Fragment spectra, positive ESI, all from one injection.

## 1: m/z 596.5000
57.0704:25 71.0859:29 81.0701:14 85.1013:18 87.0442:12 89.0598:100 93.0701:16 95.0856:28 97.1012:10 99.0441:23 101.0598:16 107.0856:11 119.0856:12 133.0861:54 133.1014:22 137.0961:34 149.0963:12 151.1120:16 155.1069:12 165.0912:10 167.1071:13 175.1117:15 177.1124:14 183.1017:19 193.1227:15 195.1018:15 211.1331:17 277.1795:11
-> Low-mass fragments fit 155.1069 C9H15O2+, 151.1120 C10H15O+, 149.0963 C10H13O+, 119.0856 C9H11+, 107.0856 C8H11+, 97.1012 C7H13+, 95.0856 C7H11+, 93.0701 C7H9+, 89.0598 C4H9O2+, 87.0442 C4H7O2+, 85.1013 C6H13+, 81.0701 C6H9+, 71.0859 C5H11+, 57.0704 C4H9+. Often a marker: 89.0598 (polyethylene glycol unit); isomers are possible. tR 374 s.

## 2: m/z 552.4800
57.0704:27[C4H9+] 69.0702:5[C5H9+] 71.0859:26[C5H11+] 73.0652:5[C4H9O+] 81.0701:7[C6H9+] 83.0857:7[C6H11+] 85.1014:20[C6H13+] 87.0441:8[C4H7O2+] 89.0598:100 93.0700:3 95.0856:6[C7H11+] 97.0651:3 97.1013:8[C7H13+] 99.1172:4 107.0704:4[C4H11O3+] 109.1013:4[C8H13+] 111.1168:4 117.0910:3 131.0703:3 133.0860:51 149.0964:3 151.0758:3 177.1125:15 195.1233:3 205.0858:4 283.1745:9[C12H27O7+] 447.3480:4 535.4581:10[C30H63O7+ (loss of NH3)]
-> [M+NH4]+ of C30H62O7; a weak lead is CCCCCCCCCCCCCCCCCCOCCOCCOCCOCCOCCOCCO or something close to it. tR 375 s.
Possible structures for C30H62O7 [M+NH4]+ (probability): 66% CCCCCCCCCCCCCCCCCCOCCOCCOCCOCCOCCOCCO; 34% something else

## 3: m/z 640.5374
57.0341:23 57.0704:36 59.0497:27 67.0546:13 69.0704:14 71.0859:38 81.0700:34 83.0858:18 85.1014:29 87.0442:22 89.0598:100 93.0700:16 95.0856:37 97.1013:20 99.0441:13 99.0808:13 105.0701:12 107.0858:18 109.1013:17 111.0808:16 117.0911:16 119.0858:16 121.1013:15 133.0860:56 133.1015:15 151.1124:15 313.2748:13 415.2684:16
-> Low-mass fragments fit 151.1124 C10H15O+, 119.0858 C9H11+, 111.0808 C7H11O+, 109.1013 C8H13+, 107.0858 C8H11+, 105.0701 C8H9+, 99.0808 C6H11O+, 97.1013 C7H13+, 95.0856 C7H11+, 93.0700 C7H9+, 89.0598 C4H9O2+, 87.0442 C4H7O2+, 85.1014 C6H13+, 83.0858 C6H11+, 81.0700 C6H9+, 71.0859 C5H11+, 69.0704 C5H9+, 67.0546 C5H7+, 59.0497 C3H7O+, 57.0704 C4H9+, 57.0341 C3H5O+. Often a marker: 89.0598 (polyethylene glycol unit); isomers are possible. tR 375 s.

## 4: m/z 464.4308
57.0704:22[C4H9+] 69.0703:4[C5H9+] 71.0859:23[C5H11+] 73.0652:3 81.0702:3 83.0858:4[C6H11+] 85.1014:16[C6H13+] 87.0442:2 89.0599:100 95.0854:4[C7H11+] 97.1013:6[C7H13+] 99.1168:2 107.0704:6[C4H11O3+] 111.1169:3 133.0860:37 151.0965:5[C6H15O4+] 177.1123:7 195.1228:26[C8H19O5+] 447.3476:3 447.4044:21[C26H55O5+ (loss of NH3)]
-> [M+NH4]+ of C26H54O5; a weak lead is 2-[2-[2-(2-octadecoxyethoxy)ethoxy]ethoxy]ethanol, CCCCCCCCCCCCCCCCCCOCCOCCOCCOCCO or something close to it. Class: Organooxygen compounds. tR 375 s.
Possible structures for C26H54O5 [M+NH4]+ (probability): 67% 2-[2-[2-(2-octadecoxyethoxy)ethoxy]ethoxy]ethanol, CCCCCCCCCCCCCCCCCCOCCOCCOCCOCCO; 33% something else

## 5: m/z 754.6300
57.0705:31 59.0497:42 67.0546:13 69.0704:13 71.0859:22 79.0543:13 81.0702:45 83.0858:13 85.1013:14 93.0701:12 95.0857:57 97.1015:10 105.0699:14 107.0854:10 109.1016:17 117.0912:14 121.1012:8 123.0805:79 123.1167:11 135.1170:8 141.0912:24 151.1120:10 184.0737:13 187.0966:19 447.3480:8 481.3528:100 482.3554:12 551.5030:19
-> Low-mass fragments fit 151.1120 C10H15O+, 141.0912 C8H13O2+, 135.1170 C10H15+, 123.1167 C9H15+, 117.0912 C6H13O2+, 109.1016 C8H13+, 107.0854 C8H11+, 105.0699 C8H9+, 97.1015 C7H13+, 95.0857 C7H11+, 93.0701 C7H9+, 85.1013 C6H13+, 83.0858 C6H11+, 81.0702 C6H9+, 79.0543 C6H7+, 71.0859 C5H11+, 69.0704 C5H9+, 67.0546 C5H7+, 59.0497 C3H7O+, 57.0705 C4H9+. Tentative formulas, best first: C43H84N3O7+ 0.26. tR 376 s.

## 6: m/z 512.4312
55.0548:15[C4H7+] 67.0546:4 71.0495:4 79.0545:5[C6H7+] 81.0701:7[C6H9+] 83.0494:7[C5H7O+] 83.0857:8[C6H11+] 85.0650:33[C5H9O+] 93.0700:5[C7H9+] 95.0856:6[C7H11+] 99.0442:100[C5H7O2+] 101.0598:40[C5H9O2+] 105.0700:12[C8H9+] 107.0857:4 113.0598:36[C6H9O2+] 119.0857:7[C9H11+] 125.0599:5[C7H9O2+] 129.0547:16[C6H9O3+] 131.0704:3 133.1013:47 147.1169:18[C11H15+] 151.1119:13[C10H15O+] 157.1014:13[C12H13+] 165.1276:10[C11H17O+] 175.1119:56[C12H15O+] 193.1225:75[C12H17O2+] 211.1331:79[C12H19O3+] 447.3474:4
-> Ion C30H58NO5+, likely [M+NH4]+ of C30H54O5; structure open. tR 376 s.

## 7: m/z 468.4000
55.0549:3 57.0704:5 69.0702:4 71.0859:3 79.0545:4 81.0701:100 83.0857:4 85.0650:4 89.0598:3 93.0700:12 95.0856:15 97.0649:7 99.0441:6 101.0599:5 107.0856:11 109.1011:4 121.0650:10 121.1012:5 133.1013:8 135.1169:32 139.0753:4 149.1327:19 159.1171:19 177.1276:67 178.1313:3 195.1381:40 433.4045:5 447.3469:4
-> Low-mass fragments fit 159.1171 C12H15+, 149.1327 C11H17+, 135.1169 C10H15+, 121.0650 C8H9O+, 107.0856 C8H11+, 101.0599 C5H9O2+, 95.0856 C7H11+, 93.0700 C7H9+, 81.0701 C6H9+. tR 376 s.

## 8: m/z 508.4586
57.0704:29[C4H9+] 69.0703:6[C5H9+] 71.0859:26[C5H11+] 73.0651:4[C4H9O+] 81.0701:7[C6H9+] 83.0857:8[C6H11+] 85.1014:22[C6H13+] 87.0442:13[C4H7O2+] 89.0599:100 95.0857:8[C7H11+] 97.1013:6[C7H13+] 99.0441:4 107.0704:3 109.1012:4[C8H13+] 111.1170:5[C8H15+] 121.1012:4 131.0708:8[C6H11O3+] 133.0860:51 151.0967:3 177.1123:10 195.1233:3 239.1493:15[C10H23O6+] 239.2367:5[C16H31O+] 447.3475:6 491.4297:13[C28H59O6+ (loss of NH3)]
-> Ion formula probably C28H62NO6+. tR 377 s.
Possible structures for C28H58O6 [M+NH4]+ (probability): 28% 2-[2-[2-[2-(2-octadecoxyethoxy)ethoxy]ethoxy]ethoxy]ethanol, CCCCCCCCCCCCCCCCCCOCCOCCOCCOCCOCCO; 72% something else

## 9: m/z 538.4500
55.0548:14[C4H7+] 57.0705:11[C4H9+] 67.0548:12[C5H7+] 81.0701:20[C6H9+] 83.0857:20[C6H11+] 85.0649:35[C5H9O+] 93.0697:14[C7H9+] 95.0492:12[C6H7O+] 95.0855:25[C7H11+] 99.0442:100[C5H7O2+] 101.0599:40[C5H9O2+] 105.0702:14[C8H9+] 109.1015:13[C8H13+] 113.0599:42[C6H9O2+] 119.0857:13[C9H11+] 129.0545:15[C6H9O3+] 133.1014:48 147.1174:20[C11H15+] 151.1119:18[C10H15O+] 157.1012:14[C12H13+] 165.1275:13[C11H17O+] 175.1121:61[C12H15O+] 193.1226:81[C12H17O2+] 211.1331:80[C12H19O3+] 281.2946:14 282.2783:58[C18H36NO+] 283.2838:17 299.3047:12
-> Ion formula probably C32H60NO5+. A better scan would help confirm this. tR 377 s.

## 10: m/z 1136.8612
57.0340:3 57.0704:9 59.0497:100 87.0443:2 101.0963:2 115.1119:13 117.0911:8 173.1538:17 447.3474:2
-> Low-mass fragments fit 59.0497 C3H7O+, 57.0704 C4H9+. tR 378 s.

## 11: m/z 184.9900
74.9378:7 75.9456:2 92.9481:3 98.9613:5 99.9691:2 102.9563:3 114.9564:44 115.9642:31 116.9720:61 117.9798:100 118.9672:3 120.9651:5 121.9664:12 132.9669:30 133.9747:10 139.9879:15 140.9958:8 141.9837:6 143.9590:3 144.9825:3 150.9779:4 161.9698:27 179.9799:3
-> Reads as inorganic or metal-containing ion. tR 378 s.

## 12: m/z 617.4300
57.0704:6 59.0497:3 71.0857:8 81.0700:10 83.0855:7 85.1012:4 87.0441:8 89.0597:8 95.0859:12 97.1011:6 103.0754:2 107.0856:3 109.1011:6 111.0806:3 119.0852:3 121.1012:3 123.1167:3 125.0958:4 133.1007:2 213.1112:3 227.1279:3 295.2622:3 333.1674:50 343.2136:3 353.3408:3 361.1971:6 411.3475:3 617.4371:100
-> Low-mass fragments fit 123.1167 C9H15+, 119.0852 C9H11+, 109.1011 C8H13+, 107.0856 C8H11+, 97.1011 C7H13+, 95.0859 C7H11+, 89.0597 C4H9O2+, 87.0441 C4H7O2+, 85.1012 C6H13+, 83.0855 C6H11+, 81.0700 C6H9+, 71.0857 C5H11+, 59.0497 C3H7O+, 57.0704 C4H9+. Often a marker: 89.0597 (polyethylene glycol unit); isomers are possible. tR 379 s.

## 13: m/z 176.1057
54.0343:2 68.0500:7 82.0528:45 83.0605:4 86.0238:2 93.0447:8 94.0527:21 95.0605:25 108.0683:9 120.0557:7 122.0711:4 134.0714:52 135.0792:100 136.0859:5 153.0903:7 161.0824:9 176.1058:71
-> Low-mass fragments fit 134.0714 C7H8N3+, 120.0557 C6H6N3+, 68.0500 C4H6N+. tR 380 s.

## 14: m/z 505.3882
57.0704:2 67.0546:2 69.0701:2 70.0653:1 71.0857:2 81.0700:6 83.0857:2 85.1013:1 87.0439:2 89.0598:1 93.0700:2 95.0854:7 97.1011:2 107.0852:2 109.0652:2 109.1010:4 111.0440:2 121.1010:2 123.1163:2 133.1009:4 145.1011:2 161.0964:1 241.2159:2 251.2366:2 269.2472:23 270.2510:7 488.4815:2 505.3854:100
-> Tentative formulas, best first: C31H53O5+ 0.85. The first would be C31H52O5 as [M+H]+. Under C31H53O5+: main product ions: 269.2472 C17H33O2+, 251.2366 C17H31O+, 241.2159 C15H29O2+, 161.0964 C11H13O+, 145.1011 C11H13+, 123.1163 C9H15+, 111.0440 C6H7O2+, 109.1010 C8H13+, 109.0652 C7H9O+, 107.0852 C8H11+, 97.1011 C7H13+, 95.0854 C7H11+, 93.0700 C7H9+, 87.0439 C4H7O2+, 85.1013 C6H13+, 83.0857 C6H11+, 81.0700 C6H9+, 71.0857 C5H11+, 69.0701 C5H9+, 67.0546 C5H7+, 57.0704 C4H9+. tR 381 s.

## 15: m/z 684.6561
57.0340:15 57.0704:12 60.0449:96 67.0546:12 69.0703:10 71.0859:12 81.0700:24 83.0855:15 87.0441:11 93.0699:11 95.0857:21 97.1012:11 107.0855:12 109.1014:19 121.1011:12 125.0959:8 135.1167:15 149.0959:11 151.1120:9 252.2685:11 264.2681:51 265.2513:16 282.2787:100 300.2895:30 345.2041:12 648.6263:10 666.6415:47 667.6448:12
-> Low-mass fragments fit 151.1120 C10H15O+, 135.1167 C10H15+, 109.1014 C8H13+, 107.0855 C8H11+, 97.1012 C7H13+, 95.0857 C7H11+, 93.0699 C7H9+, 87.0441 C4H7O2+, 83.0855 C6H11+, 81.0700 C6H9+, 71.0859 C5H11+, 69.0703 C5H9+, 67.0546 C5H7+, 60.0449 C2H6NO+, 57.0704 C4H9+, 57.0340 C3H5O+. tR 381 s.

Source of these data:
Organism: Homo sapiens
Mass spectrometer: Q Exactive
Study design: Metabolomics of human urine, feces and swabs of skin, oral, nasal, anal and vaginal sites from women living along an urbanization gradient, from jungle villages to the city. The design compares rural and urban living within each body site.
Method: C18 positive ESI, Q Exactive
Clinical group: healthy
Material: arm skin
Extract: ethanol-water (9:1)
Study: Amerindians UrbanizationGradient
